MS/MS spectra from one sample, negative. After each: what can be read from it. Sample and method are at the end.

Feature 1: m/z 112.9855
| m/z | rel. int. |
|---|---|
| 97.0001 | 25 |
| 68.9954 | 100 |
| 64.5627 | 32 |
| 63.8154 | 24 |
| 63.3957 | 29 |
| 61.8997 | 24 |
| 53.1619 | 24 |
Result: Likely Trifluoroacetic acid, O=C(O)C(F)(F)F (C2HF3O2, [M-H]-). Some main peaks are unassigned, so the spectrum may be mixed. The spectrum may be mixed. Retention 912 s. Collision energy 40.

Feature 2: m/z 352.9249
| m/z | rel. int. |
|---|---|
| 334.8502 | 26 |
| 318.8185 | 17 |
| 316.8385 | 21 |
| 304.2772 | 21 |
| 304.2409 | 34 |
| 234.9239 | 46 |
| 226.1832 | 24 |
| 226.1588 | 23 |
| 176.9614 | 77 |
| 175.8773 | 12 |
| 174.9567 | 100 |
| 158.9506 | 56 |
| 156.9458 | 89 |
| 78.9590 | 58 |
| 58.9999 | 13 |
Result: Reads as inorganic or metal-containing ion. Retention 913 s. Collision energy 40.

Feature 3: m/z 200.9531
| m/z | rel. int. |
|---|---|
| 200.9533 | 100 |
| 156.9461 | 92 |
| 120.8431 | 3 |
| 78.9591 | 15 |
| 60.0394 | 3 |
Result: Reads as inorganic or metal-containing ion. Retention 913 s. Collision energy 40.

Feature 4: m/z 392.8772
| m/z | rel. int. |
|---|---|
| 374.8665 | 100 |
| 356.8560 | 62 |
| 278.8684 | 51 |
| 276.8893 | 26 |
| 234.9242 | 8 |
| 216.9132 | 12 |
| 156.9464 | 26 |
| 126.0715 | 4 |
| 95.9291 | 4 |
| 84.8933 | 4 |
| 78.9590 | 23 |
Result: Reads as inorganic or metal-containing ion. Retention 918 s. Collision energy 40.

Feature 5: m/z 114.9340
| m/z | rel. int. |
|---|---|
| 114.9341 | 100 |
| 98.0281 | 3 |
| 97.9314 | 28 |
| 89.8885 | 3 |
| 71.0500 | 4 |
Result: Reads as inorganic or metal-containing ion. The spectrum may be mixed. Retention 917 s. Collision energy 40.

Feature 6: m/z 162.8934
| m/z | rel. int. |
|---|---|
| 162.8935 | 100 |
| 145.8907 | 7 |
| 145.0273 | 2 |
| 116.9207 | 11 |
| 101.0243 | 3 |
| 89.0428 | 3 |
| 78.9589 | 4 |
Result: Reads as inorganic or metal-containing ion. The spectrum may be mixed. Retention 917 s. Collision energy 40.

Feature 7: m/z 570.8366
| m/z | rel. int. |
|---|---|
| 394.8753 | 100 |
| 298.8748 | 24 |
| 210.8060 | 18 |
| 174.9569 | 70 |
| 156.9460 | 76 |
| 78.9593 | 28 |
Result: Reads as inorganic or metal-containing ion. The spectrum may be mixed. Retention 912 s. Collision energy 40.

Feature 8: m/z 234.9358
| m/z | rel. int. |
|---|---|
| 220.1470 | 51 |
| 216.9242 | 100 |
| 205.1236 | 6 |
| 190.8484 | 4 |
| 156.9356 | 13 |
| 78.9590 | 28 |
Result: Reads as inorganic or metal-containing ion. The spectrum may be mixed. Retention 918 s. Collision energy 40.

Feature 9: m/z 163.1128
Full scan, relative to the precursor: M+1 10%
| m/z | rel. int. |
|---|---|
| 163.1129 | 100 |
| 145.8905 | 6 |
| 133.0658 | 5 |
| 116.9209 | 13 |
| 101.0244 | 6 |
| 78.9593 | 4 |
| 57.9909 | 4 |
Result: Tentative composition C11H15O-. Retention 914 s. Collision energy 40.

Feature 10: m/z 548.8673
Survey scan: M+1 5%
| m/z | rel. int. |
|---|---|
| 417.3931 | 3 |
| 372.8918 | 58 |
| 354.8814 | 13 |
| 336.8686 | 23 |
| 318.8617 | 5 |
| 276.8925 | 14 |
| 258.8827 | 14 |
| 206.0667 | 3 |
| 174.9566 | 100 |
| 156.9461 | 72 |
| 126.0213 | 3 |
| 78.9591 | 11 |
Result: Reads as inorganic or metal-containing ion. Retention 917 s. Collision energy 40.

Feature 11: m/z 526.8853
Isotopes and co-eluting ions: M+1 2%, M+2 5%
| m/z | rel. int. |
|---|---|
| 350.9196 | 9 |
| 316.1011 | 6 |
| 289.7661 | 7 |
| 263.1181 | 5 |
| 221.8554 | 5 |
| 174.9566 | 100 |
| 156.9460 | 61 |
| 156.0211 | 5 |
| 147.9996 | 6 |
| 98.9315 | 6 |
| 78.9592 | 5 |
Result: Reads as inorganic or metal-containing ion. Retention 918 s. Collision energy 40.

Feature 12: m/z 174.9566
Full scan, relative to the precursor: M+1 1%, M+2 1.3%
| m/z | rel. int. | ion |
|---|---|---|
| 174.9567 | 24 | CH5O6P2- (precursor) |
| 156.9461 | 100 | CH3O5P2- (H2O lost) |
| 78.9590 | 45 | O3P- metaphosphate |
Result: Likely Medronic acid, O=P(O)(O)CP(=O)(O)O (CH6O6P2, [M-H]-). Retention 919 s. Collision energy 40.
Chance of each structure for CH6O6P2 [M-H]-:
  Medronic acid, O=P(O)(O)CP(=O)(O)O (81%)
  other (19%)

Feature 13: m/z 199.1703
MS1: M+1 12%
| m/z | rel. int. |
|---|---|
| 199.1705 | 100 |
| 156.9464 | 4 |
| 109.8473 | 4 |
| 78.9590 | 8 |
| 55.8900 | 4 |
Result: Tentative composition C12H23O2-. Retention 915 s. Collision energy 40.

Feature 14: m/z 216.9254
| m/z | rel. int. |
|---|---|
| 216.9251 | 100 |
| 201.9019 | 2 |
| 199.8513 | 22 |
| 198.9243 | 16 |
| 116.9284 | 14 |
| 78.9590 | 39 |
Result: Reads as inorganic or metal-containing ion. Retention 912 s. Collision energy 40.

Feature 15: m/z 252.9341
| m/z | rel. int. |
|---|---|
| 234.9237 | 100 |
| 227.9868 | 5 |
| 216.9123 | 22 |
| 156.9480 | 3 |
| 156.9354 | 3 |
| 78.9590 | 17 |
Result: Reads as inorganic or metal-containing ion. Retention 913 s. Collision energy 40.

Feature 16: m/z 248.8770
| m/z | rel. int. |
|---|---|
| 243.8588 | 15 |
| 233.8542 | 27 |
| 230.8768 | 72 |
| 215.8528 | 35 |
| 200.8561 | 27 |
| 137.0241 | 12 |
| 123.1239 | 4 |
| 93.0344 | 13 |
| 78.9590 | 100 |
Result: Reads as inorganic or metal-containing ion. The spectrum may be mixed. Retention 916 s. Collision energy 40.

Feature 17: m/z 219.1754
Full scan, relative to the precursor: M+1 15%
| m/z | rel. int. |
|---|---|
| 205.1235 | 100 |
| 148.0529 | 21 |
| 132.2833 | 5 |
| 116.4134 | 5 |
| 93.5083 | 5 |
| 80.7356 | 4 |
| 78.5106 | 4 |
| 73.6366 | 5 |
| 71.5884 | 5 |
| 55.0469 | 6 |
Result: Tentative composition C15H23O-. Some main peaks are unassigned, so the spectrum may be mixed. Retention 916 s. Collision energy 40.

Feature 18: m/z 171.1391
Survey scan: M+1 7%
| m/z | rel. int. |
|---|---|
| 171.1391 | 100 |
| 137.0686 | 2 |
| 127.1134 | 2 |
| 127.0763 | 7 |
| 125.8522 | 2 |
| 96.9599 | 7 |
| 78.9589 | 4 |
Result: The ion is C10H19O2-. A better scan would help confirm this. Retention 912 s. Collision energy 40.

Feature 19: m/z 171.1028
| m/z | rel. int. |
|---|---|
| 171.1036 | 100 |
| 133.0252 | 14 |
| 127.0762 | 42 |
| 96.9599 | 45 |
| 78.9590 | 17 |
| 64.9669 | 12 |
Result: The ion is C9H15O3-. The spectrum may be mixed. Retention 914 s. Collision energy 40.

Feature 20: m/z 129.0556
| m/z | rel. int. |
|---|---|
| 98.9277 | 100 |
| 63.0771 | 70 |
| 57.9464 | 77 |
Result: Tentative composition C6H9O3-. The spectrum may be mixed. Retention 911 s. Collision energy 40.

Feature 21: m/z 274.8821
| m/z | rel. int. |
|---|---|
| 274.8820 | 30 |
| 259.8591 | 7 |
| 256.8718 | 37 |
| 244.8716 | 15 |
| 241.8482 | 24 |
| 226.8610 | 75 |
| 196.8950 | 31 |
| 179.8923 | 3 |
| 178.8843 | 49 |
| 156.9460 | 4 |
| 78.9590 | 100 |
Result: Reads as inorganic or metal-containing ion. Retention 913 s. Collision energy 40.

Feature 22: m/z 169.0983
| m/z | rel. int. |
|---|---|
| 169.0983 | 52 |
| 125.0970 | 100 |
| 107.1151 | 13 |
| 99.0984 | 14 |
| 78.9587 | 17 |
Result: The ion is C8H13N2O2-. Retention 918 s. Collision energy 40.

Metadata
MS platform: Thermo Q Exactive HF-X Orbitrap
Sample metadata: method: negative ion data-dependent MS/MS; run type: pooled QC; material: Blood (serum); chromatography: HILIC; SeQuant ZIC- pHILIC (150 x 2.1mm,5um)
Study: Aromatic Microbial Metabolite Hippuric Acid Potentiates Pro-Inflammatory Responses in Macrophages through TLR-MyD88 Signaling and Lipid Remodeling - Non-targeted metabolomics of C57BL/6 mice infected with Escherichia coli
